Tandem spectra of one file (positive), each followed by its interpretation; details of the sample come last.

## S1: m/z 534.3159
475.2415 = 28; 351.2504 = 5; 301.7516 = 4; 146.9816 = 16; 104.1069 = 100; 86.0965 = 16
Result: A weak lead: LPC 16:0;O, C24H50NO8P, [M+Na]+. Estimated probability 0.97. Observed at 285 s.
Peaks: 475.2415 C21H41NaO8P+ (C3H9N lost) | 351.2504 C19H36NaO4+ | 146.9816 C2H5NaO4P+ | 104.1069 C5H14NO+ | 86.0965 C5H12N+

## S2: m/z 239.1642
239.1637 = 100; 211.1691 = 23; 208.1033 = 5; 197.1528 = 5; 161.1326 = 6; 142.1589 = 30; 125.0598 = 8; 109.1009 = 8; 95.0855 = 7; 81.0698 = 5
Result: The ion is C14H23O3+. This scan alone may not settle the call. Estimated probability 0.97. Observed at 253 s.
Peaks: 239.1637 precursor | 211.1691 C13H23O2+ (CO lost) | 197.1528 C12H21O2+ (C2H2O lost) | 161.1326 C12H17+ (C2H6O3 lost) | 125.0598 C7H9O2+ | 109.1009 C8H13+ | 95.0855 C7H11+ | 81.0698 C6H9+

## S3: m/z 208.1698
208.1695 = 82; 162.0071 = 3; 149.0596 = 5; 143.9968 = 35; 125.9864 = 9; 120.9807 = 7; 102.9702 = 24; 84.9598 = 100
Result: Tentative composition C13H22NO+. This scan alone may not settle the call. Much of the strong signal is not assigned to this ion. Observed at 248 s.

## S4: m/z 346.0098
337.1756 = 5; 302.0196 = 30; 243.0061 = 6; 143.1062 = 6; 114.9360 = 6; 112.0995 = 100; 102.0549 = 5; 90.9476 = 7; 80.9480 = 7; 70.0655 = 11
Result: Mass differences fit CO2 to 302.0196. By mass alone: 143.1062 C8H15O2+, 102.0549 C4H8NO2+, 70.0655 C4H8N+. Observed at 248 s.

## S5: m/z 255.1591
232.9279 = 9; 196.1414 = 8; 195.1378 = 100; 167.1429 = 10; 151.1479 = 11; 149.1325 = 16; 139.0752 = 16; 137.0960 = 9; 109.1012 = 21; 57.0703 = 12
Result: Likely formula C14H22O4 ([M+H]+, ion C14H23O4+). Estimated probability 0.90. Observed at 286 s.
Peaks: 195.1378 C12H19O2+ (C2H4O2 lost) | 167.1429 C11H19O+ (C3H4O3 lost) | 151.1479 C11H19+ | 149.1325 C11H17+ | 139.0752 C8H11O2+ | 137.0960 C9H13O+ | 109.1012 C8H13+ | 57.0703 C4H9+

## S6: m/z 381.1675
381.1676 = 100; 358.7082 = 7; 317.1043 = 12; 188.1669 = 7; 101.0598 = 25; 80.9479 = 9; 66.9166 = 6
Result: Tentative composition C21H26NaO5+. Observed at 295 s.

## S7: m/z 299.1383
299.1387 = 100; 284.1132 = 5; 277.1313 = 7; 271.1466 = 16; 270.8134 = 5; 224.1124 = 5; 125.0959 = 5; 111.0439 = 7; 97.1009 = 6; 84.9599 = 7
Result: Tentative composition C17H19N2O3+. This scan alone may not settle the call. Observed at 256 s.

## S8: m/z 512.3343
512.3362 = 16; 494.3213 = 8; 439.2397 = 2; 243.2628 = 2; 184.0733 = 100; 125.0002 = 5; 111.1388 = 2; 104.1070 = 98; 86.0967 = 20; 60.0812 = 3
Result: A weak lead: LPC 16:0;O, C24H50NO8P, [M+H]+. Estimated probability 0.99. Observed at 286 s.
Peaks: 512.3362 precursor | 184.0733 C5H15NO4P+ | 125.0002 C2H6O4P+ | 104.1070 C5H14NO+ | 86.0967 C5H12N+

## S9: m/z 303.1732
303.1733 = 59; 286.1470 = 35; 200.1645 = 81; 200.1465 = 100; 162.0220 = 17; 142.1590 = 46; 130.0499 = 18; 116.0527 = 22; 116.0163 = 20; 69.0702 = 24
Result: [M+H]+ of C14H26N2O3S; probably 2-[(2-octyl-1,3-thiazolidine-4-carbonyl)amino]acetic acid, CCCCCCCCC1NC(C(=O)NCC(=O)O)CS1 or a near isomer. Estimated probability 0.72. Observed at 287 s.
Chance of each structure for C14H26N2O3S [M+H]+: 2-[(2-octyl-1,3-thiazolidine-4-carbonyl)amino]acetic acid, CCCCCCCCC1NC(C(=O)NCC(=O)O)CS1, p=0.72 | other, p=0.28
Peaks: 303.1733 precursor | 286.1470 C14H24NO3S+ (NH3 lost) | 200.1645 C11H22NO2+ | 200.1465 C11H22NS+ | 162.0220 C5H8NO3S+ | 142.1590 C9H20N+ | 130.0499 C5H8NO3+ | 116.0527 C5H10NS+ | 116.0163 C4H6NOS+ | 69.0702 C5H9+

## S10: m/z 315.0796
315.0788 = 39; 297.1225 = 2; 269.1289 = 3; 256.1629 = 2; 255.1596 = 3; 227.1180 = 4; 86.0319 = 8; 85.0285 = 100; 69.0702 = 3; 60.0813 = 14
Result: Tentative composition C16H15N2O3S+. This scan alone may not settle the call. Estimated probability 0.69. Observed at 268 s.
Peaks: 315.0788 precursor | 85.0285 C4H5O2+

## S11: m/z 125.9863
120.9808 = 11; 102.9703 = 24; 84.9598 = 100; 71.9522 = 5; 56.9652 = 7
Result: Reads as calcium adduct ion (CaC3H4NO2+). Estimated probability 0.65. Observed at 265 s.

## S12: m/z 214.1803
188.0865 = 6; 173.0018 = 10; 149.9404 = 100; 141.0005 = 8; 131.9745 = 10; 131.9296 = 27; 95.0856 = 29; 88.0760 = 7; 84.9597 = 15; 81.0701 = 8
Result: Tentative composition C12H24NO2+. This spectrum alone may not be enough to confirm it. Much of the strong signal is not assigned to this ion. Observed at 252 s.

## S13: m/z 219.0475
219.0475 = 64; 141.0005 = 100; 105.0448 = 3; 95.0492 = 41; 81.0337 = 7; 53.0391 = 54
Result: Likely Diphenylsulfone, O=S(=O)(c1ccccc1)c1ccccc1 (C12H10O2S, [M+H]+). Estimated probability 0.89. Observed at 285 s.
Chance of each structure for C12H10O2S [M+H]+: Diphenylsulfone, O=S(=O)(c1ccccc1)c1ccccc1, p=0.89 | other, p=0.11
Peaks: 219.0475 precursor | 141.0005 C6H5O2S+ from *S(=O)(=O)c1ccccc1 | 95.0492 C6H7O+ | 81.0337 C5H5O+ | 53.0391 C4H5+

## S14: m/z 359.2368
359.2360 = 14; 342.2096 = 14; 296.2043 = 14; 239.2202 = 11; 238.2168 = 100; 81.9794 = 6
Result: Tentative composition C18H35N2O3S+. Estimated probability 0.68. Observed at 258 s.
Peaks: 359.2360 precursor | 342.2096 C18H32NO3S+ (NH3 lost) | 296.2043 C17H30NOS+ (CH5NO2 lost) | 238.2168 C15H28NO+

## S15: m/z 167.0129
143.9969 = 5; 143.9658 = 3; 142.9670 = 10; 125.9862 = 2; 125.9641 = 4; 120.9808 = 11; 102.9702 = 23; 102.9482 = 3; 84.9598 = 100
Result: Reads as inorganic or metal-containing ion. Estimated probability 0.80. Observed at 289 s.

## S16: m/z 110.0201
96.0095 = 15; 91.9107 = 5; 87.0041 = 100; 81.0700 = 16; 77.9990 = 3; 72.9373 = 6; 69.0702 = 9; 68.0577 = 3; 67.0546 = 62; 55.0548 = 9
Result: Reads as magnesium adduct ion (MgC2H4N3O+). This scan alone may not settle the call. Estimated probability 0.90. Observed at 282 s.

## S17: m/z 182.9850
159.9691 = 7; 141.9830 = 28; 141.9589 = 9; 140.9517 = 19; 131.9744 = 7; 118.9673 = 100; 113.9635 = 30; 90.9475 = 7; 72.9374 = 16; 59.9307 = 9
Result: Reads as inorganic or metal-containing ion. Estimated probability 0.80. Observed at 288 s.

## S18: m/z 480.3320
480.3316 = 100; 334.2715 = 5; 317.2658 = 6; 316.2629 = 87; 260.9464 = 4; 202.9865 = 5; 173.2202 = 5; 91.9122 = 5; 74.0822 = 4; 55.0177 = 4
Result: The ion is C27H46NO6+. This scan alone may not settle the call. Estimated probability 0.91. Observed at 286 s.
Peaks: 480.3316 precursor | 316.2629 C21H34NO+ | 55.0177 C3H3O+

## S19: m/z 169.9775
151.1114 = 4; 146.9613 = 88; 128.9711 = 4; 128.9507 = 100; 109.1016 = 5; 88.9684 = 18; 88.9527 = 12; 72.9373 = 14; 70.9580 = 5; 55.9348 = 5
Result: Reads as inorganic or metal-containing ion. Estimated probability 0.80. Observed at 248 s.

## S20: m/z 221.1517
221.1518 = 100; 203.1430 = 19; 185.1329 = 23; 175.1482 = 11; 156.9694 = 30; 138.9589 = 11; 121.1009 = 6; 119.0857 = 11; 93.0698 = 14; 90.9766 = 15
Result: The ion is C12H22NaO2+. This ion alone may not settle the call. Observed at 293 s.

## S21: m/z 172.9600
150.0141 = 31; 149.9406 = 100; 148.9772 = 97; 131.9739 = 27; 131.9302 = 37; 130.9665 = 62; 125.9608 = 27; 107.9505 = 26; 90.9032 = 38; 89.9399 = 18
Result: Reads as inorganic or metal-containing ion. Estimated probability 0.80. Observed at 292 s.

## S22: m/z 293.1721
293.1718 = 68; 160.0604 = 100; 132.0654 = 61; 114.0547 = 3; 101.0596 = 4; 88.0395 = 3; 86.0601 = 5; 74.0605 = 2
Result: By mass alone: 160.0604 C6H10NO4+, 132.0654 C5H10NO3+, 86.0601 C4H8NO+. Observed at 277 s.

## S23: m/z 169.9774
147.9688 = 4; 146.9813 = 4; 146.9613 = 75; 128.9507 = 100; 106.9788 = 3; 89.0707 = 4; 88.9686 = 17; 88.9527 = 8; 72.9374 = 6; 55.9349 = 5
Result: Reads as inorganic or metal-containing ion. Estimated probability 0.80. Observed at 283 s.

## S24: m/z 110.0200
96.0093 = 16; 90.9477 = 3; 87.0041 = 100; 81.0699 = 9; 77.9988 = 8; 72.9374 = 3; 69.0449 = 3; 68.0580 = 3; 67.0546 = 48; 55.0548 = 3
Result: No confident match or formula. Observed at 251 s.

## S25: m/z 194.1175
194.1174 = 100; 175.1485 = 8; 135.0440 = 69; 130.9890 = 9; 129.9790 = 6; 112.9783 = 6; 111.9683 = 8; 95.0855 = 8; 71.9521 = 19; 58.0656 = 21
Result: Likely formula C11H16NO2 ([M]+, ion C11H16NO2+). Estimated probability 0.78. Observed at 283 s.
Chance of each structure for C11H16NO2 [M]+: (4-carboxyphenyl)methyl-trimethylazanium, C[N+](C)(C)Cc1ccc(C(=O)O)cc1, p=0.48 | (3-carboxyphenyl)methyl-trimethylazanium, C[N+](C)(C)Cc1cccc(C(=O)O)c1, p=0.03 | other, p=0.49
Peaks: 194.1174 precursor | 135.0440 C8H7O2+ (C3H9N lost) | 95.0855 C7H11+ (C4H5NO2 lost) | 58.0656 C3H8N+

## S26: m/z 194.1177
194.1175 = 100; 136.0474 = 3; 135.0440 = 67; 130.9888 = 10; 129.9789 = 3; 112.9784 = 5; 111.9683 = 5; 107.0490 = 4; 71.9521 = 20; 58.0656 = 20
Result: Likely formula C11H16NO2 ([M]+, ion C11H16NO2+). Estimated probability 0.81. Observed at 252 s.
Chance of each structure for C11H16NO2 [M]+: (4-carboxyphenyl)methyl-trimethylazanium, C[N+](C)(C)Cc1ccc(C(=O)O)cc1, p=0.48 | (3-carboxyphenyl)methyl-trimethylazanium, C[N+](C)(C)Cc1cccc(C(=O)O)c1, p=0.03 | other, p=0.49
Peaks: 194.1175 precursor | 135.0440 C8H7O2+ (C3H9N lost) | 107.0490 C7H7O+ (C4H9NO lost) | 58.0656 C3H8N+

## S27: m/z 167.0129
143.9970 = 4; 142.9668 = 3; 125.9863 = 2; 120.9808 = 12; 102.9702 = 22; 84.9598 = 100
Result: Reads as inorganic or metal-containing ion. Estimated probability 0.80. Observed at 257 s.

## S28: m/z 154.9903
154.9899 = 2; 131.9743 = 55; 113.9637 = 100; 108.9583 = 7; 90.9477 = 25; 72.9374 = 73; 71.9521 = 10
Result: Reads as inorganic or metal-containing ion. Estimated probability 0.80. Observed at 265 s.

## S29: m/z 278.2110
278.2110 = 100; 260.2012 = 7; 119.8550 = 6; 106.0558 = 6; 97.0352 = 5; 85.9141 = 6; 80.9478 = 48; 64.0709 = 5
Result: Tentative composition C17H28NO2+. This scan alone may not settle the call. Observed at 260 s.

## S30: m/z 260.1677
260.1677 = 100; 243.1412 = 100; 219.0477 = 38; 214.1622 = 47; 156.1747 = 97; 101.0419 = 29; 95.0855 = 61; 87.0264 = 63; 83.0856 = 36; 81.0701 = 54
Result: Tentatively 2-nonyl-1,3-thiazolidine-4-carboxylic acid, CCCCCCCCCC1NC(C(=O)O)CS1 (C13H25NO2S, [M+H]+). Estimated probability 0.57. Observed at 283 s.
Chance of each structure for C13H25NO2S [M+H]+: 2-nonyl-1,3-thiazolidine-4-carboxylic acid, CCCCCCCCCC1NC(C(=O)O)CS1, p=0.57 | other, p=0.43
Peaks: 260.1677 precursor | 243.1412 C13H23O2S+ (NH3 lost) | 214.1622 C12H24NS+ (CH2O2 lost) | 156.1747 C10H22N+ | 101.0419 C5H9S+ | 95.0855 C7H11+ | 87.0264 C4H7S+ | 83.0856 C6H11+ | 81.0701 C6H9+

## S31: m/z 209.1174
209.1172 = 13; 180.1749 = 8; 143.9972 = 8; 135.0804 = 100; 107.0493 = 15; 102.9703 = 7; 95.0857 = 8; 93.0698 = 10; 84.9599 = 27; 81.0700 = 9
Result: The ion is C12H17O3+. This scan alone may not settle the call. Estimated probability 0.97. Observed at 259 s.
Peaks: 209.1172 precursor | 135.0804 C9H11O+ (C3H6O2 lost) | 107.0493 C7H7O+ | 95.0857 C7H11+ | 93.0698 C7H9+ | 81.0700 C6H9+

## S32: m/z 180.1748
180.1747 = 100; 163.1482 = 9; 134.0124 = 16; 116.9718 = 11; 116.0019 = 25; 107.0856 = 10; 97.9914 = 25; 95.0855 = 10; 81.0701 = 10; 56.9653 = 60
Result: The ion is C12H22N+. This ion alone may not settle the call. Much of the strong signal is not assigned to this ion. Observed at 259 s.

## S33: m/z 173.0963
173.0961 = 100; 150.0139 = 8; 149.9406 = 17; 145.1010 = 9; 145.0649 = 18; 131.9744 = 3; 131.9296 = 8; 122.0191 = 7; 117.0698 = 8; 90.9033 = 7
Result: The ion is C12H13O+. This scan alone may not settle the call. Observed at 273 s.

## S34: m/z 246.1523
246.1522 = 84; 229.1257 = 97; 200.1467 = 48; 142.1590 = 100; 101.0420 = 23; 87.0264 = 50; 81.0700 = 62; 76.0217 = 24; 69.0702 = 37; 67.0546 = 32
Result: Likely 2-octyl-1,3-thiazolidine-4-carboxylic acid, CCCCCCCCC1NC(C(=O)O)CS1 (C12H23NO2S, [M+H]+). Likely class: Carboxylic acids and derivatives. Estimated probability 0.70. Observed at 259 s.
Chance of each structure for C12H23NO2S [M+H]+: 2-octyl-1,3-thiazolidine-4-carboxylic acid, CCCCCCCCC1NC(C(=O)O)CS1, p=0.70 | other, p=0.30
Peaks: 246.1522 precursor | 229.1257 C12H21O2S+ (NH3 lost) | 200.1467 C11H22NS+ (CH2O2 lost) | 142.1590 C9H20N+ | 101.0420 C5H9S+ | 87.0264 C4H7S+ | 81.0700 C6H9+ | 76.0217 C2H6NS+ | 69.0702 C5H9+ | 67.0546 C5H7+

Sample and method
Organism: Homo sapiens
Mass spectrometer: Q Exactive
Preparation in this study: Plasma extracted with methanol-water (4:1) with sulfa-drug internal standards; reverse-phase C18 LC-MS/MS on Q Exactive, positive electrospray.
Sample metadata: time: Visit2; method: C18 positive mode Q Exactive; material: blood plasma; extract: methanol-water (4:1); sampling clock time: 17:20; clinical group: sleep deprivation
Study: ONR Primary - Human-Plasma
